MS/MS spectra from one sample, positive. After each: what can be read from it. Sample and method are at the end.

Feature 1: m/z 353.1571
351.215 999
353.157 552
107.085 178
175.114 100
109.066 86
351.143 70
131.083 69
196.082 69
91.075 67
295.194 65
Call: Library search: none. No confident formula. Low-mass fragments fit 107.085 C8H11+, 91.075 C4H11O2+. Retention time: 208 s.

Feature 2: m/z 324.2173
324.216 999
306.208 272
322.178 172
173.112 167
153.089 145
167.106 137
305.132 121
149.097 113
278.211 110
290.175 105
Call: Ion formula probably C18H30NO4+. Retention time: 218 s.

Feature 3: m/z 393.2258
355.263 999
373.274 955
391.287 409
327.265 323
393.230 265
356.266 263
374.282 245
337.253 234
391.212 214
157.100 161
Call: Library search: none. No confident formula. Retention time: 283 s.

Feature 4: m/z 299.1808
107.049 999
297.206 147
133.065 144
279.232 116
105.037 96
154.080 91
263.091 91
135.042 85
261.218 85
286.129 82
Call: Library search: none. No confident formula. Retention time: 290 s.

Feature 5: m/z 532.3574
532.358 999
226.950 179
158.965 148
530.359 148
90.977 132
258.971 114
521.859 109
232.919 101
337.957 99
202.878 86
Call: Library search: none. No confident formula. Retention time: 494 s.

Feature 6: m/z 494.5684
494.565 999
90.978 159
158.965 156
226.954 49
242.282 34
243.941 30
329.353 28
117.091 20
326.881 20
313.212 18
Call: Likely inorganic or metal-containing ion. Confidence 0.65. Retention time: 574 s.

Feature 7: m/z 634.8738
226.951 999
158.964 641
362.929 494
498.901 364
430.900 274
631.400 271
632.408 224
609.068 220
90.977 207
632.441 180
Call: Likely inorganic or metal-containing ion. Confidence 0.65. Retention time: 574 s.

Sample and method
Sample origin: Homo sapiens
Acquired on: maXis
Preparation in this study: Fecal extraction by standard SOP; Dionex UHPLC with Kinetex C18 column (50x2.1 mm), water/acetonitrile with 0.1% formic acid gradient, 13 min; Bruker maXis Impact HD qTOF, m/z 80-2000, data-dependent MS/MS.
Material: feces
Project: Danone fermentation study
